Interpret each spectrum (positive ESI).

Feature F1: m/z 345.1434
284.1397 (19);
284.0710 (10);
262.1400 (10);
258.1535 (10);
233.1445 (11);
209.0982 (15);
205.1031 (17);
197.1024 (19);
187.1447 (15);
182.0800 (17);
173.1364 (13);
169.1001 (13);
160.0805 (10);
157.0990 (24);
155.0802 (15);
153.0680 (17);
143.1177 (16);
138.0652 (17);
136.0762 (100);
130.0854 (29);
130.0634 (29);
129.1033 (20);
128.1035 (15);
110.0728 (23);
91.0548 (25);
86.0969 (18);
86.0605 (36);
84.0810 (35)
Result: Best ion formula, uncertain: C18H21N2O5+. This scan alone may not settle the call. RT = 129 s

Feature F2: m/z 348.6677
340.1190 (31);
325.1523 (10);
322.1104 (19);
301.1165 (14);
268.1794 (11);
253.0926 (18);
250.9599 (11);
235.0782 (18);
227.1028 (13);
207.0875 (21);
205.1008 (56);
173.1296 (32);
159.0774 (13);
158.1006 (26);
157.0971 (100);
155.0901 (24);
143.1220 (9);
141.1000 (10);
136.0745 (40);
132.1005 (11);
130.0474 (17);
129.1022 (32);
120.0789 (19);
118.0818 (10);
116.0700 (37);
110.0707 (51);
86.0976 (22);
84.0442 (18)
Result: Small ions: 116.0700 C5H10NO2+, 110.0707 C5H8N3+, 84.0442 C4H6NO+. No formula scored well. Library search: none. RT = 128 s

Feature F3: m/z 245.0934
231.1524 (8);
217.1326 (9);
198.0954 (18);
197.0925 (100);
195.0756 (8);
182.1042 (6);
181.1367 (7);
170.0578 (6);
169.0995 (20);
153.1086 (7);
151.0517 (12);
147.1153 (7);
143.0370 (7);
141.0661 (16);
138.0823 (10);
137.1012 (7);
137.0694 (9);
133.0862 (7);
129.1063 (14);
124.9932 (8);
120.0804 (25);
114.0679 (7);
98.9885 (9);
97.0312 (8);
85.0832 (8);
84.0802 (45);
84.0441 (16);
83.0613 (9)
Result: Assigned ions: 151.0517 C4H8FN2O3+, 120.0804 C8H10N+, 98.9885 C4FO2+, 84.0802 C5H10N+, 84.0441 C4H6NO+, 83.0613 C4H7N2+. Best ion formula, uncertain: C10H14FN2O4+. Estimated probability 0.53. RT = 134 s.
Candidates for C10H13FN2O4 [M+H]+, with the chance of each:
O=C(O)C(F)N1CC(=O)N2CCCCC2C1=O, p=0.14
not listed, p=0.86

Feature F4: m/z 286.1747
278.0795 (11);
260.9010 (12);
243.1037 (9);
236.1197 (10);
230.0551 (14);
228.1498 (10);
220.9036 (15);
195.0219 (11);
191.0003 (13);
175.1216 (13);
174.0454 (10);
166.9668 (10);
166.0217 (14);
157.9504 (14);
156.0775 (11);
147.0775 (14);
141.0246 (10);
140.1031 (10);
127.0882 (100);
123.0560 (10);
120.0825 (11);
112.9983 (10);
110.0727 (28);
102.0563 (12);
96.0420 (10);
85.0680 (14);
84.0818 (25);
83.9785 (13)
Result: The ion is C13H24N3O4+. This scan alone may not settle the call. Some main peaks are unassigned, so the spectrum may be mixed. RT = 123 s

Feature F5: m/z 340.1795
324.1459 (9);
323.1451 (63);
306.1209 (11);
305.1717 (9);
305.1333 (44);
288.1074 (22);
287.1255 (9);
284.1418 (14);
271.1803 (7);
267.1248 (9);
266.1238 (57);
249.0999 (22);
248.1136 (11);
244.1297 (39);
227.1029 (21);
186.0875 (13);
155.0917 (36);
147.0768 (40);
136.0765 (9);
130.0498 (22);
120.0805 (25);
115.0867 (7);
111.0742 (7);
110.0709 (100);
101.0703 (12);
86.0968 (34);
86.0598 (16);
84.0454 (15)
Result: Small ions: 120.0805 C8H10N+, 110.0709 C5H8N3+, 86.0968 C5H12N+. No formula scored well. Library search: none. RT = 132 s

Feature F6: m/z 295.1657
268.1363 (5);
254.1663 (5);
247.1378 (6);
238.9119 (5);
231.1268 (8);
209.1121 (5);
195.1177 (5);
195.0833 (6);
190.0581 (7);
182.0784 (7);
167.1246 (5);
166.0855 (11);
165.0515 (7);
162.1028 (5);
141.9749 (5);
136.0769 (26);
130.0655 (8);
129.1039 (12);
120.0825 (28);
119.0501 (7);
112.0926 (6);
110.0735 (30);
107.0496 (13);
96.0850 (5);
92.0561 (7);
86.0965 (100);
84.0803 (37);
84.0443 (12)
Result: Peaks explained: 107.0496 C7H7O+, 86.0965 C5H12N+, 84.0803 C5H10N+, 84.0443 C4H6NO+. Tentatively H-Leu-Tyr-OH, CC(C)CC(N)C(=O)NC(Cc1ccc(O)cc1)C(=O)O or a related isomer (C15H22N2O4, [M+H]+). Class: Carboxylic acids and derivatives. Estimated probability 0.56. RT = 136 s.
Candidates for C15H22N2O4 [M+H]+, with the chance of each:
H-Leu-Tyr-OH, CC(C)CC(N)C(=O)NC(Cc1ccc(O)cc1)C(=O)O, p=0.20
Ile-Tyr, CCC(C)C(N)C(=O)NC(Cc1ccc(O)cc1)C(=O)O, p=0.03
not listed, p=0.77

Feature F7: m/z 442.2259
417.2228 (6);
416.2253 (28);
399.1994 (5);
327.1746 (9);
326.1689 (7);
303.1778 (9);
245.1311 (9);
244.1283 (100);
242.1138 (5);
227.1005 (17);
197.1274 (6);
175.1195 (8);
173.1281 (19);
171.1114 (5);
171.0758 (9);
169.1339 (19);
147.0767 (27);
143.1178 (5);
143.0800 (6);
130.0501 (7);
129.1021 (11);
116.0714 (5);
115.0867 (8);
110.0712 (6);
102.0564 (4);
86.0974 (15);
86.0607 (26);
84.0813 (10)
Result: Small ions: 169.1339 C9H17N2O+, 86.0974 C5H12N+, 86.0607 C4H8NO+. No formula scored well. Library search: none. RT = 136 s

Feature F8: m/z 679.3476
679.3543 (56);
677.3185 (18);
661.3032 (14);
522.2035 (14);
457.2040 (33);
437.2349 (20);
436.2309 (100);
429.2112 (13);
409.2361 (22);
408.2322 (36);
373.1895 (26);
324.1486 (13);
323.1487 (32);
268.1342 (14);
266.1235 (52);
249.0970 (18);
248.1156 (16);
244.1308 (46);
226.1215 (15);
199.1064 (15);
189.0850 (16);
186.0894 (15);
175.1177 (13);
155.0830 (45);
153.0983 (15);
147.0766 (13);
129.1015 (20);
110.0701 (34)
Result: Best ion formula, uncertain: C29H47N10O9+. This scan alone may not settle the call. Estimated probability 0.66. RT = 136 s.
Candidates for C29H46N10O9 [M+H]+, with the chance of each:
CC(C)CC(NC(=O)CNC(=O)C(CCC(N)=O)NC(=O)C(N)Cc1cnc[nH]1)C(=O)N1CCCC1C(=O)NC(CCC(N)=O)C(=O)O, p=0.22
CC(NC(=O)C(NC(=O)C(Cc1cnc[nH]1)NC(=O)C(N)CCC(N)=O)C(C)C)C(=O)N1CCCC1C(=O)NC(CCC(N)=O)C(=O)O (in silico), p=0.05
not listed, p=0.73

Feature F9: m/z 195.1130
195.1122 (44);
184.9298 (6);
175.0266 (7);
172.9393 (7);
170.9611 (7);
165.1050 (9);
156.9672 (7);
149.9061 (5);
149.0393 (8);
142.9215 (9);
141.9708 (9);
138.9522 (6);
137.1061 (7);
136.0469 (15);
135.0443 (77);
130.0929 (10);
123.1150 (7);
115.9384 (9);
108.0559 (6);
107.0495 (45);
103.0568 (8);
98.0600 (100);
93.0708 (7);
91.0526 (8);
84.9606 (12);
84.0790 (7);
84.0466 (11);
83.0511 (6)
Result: The ion is C10H15N2O2+. This scan alone may not settle the call. Estimated probability 0.97. RT = 124 s

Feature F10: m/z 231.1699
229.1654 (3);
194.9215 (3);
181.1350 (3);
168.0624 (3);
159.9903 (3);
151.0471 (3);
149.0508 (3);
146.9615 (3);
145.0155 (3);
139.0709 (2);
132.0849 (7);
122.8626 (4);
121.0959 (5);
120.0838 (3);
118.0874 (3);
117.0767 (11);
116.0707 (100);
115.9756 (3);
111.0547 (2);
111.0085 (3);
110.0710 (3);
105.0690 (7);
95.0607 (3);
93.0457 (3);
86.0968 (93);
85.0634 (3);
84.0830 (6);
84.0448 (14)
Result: Ion C11H23N2O3+, likely [M+H]+ of C11H22N2O3; structure open. This scan alone may not settle the call. Estimated probability 0.71. RT = 133 s

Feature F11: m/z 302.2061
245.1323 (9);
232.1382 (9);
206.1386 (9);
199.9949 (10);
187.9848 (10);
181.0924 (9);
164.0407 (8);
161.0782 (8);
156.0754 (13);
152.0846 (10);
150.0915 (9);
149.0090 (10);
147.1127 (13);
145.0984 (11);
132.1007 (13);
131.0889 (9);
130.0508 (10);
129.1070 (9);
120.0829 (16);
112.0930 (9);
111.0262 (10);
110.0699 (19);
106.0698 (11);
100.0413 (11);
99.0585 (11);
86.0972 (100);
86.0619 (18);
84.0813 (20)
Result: Best ion formula, uncertain: C14H28N3O4+. This scan alone may not settle the call. RT = 127 s

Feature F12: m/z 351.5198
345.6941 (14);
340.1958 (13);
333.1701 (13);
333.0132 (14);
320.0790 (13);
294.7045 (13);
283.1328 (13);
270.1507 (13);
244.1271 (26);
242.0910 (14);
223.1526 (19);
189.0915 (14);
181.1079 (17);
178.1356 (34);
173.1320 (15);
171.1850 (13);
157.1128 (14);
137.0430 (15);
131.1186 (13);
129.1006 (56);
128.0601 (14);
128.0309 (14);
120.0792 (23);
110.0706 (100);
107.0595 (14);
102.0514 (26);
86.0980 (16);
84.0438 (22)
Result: Small ions: 110.0706 C5H8N3+, 107.0595 C6H7N2+, 84.0438 C4H6NO+. No formula scored well. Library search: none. RT = 131 s

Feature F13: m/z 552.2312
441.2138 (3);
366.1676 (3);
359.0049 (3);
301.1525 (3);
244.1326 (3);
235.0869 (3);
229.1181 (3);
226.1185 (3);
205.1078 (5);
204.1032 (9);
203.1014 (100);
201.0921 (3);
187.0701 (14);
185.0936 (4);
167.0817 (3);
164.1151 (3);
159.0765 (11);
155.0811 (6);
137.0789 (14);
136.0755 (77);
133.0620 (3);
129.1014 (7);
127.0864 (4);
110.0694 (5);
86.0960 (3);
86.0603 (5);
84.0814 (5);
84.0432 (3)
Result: Fragment formulas: 159.0765 C6H11N2O3+, 136.0755 C8H10NO+, 129.1014 C6H13N2O+. Tentatively CC(NC(=O)C(N)CC(=O)O)C(=O)NC(Cc1ccc(O)cc1)C(=O)N1CCCC1C(=O)NC(CO)C(=O)O or a related isomer (C24H33N5O10, [M+H]+). Estimated probability 0.51. RT = 135 s.
Candidates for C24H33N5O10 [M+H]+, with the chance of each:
CC(NC(=O)C(N)CC(=O)O)C(=O)NC(Cc1ccc(O)cc1)C(=O)N1CCCC1C(=O)NC(CO)C(=O)O, p=0.51
not listed, p=0.49

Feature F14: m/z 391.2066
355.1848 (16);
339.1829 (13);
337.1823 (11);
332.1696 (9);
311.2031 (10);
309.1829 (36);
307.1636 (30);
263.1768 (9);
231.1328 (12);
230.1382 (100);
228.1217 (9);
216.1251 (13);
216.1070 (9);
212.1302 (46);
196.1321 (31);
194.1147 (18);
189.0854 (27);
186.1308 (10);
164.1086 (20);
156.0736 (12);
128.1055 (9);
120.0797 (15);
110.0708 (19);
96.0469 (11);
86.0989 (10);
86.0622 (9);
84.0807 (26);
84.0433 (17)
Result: Precursor loses 2 H2O to 355.1848. Ion C17H31N2O8+, likely [M+H]+ of C17H30N2O8; structure open. Class: Carboxylic acids and derivatives. This scan alone may not settle the call. Estimated probability 0.86. RT = 133 s.
Candidates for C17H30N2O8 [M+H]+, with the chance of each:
CC(C)CC(NCC(=O)C(O)C(O)C(O)CO)C(=O)N1CCCC1C(=O)O (in silico), p=0.14
not listed, p=0.86

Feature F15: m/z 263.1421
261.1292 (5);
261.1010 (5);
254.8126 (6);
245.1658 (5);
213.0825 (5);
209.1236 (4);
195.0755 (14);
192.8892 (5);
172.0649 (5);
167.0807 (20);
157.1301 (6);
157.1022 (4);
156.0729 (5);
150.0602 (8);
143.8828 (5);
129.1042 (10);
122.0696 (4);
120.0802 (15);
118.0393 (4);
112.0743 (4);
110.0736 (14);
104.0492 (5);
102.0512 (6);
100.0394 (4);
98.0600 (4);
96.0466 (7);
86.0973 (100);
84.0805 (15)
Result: Main product ions: 167.0807 C8H11N2O2+, 120.0802 C8H10N+, 86.0973 C5H12N+. Tentatively Leu-met, CSCCC(NC(=O)C(N)CC(C)C)C(=O)O or a related isomer (C11H22N2O3S, [M+H]+). Class: Carboxylic acids and derivatives. Estimated probability 0.58. RT = 125 s

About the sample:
Acquired on: maXis
Preparation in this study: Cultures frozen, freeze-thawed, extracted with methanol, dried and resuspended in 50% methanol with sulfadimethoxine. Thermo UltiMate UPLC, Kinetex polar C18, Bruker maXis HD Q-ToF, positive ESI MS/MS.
Sample metadata: extract: methanol; run type: medium control; time: 72 h anaerobic incubation; strain: Propionibacterium acnes HL063PA2; method: polar C18 reverse phase, positive ESI, maXis Q-ToF; medium: reinforced clostridial medium with bile salts
Title: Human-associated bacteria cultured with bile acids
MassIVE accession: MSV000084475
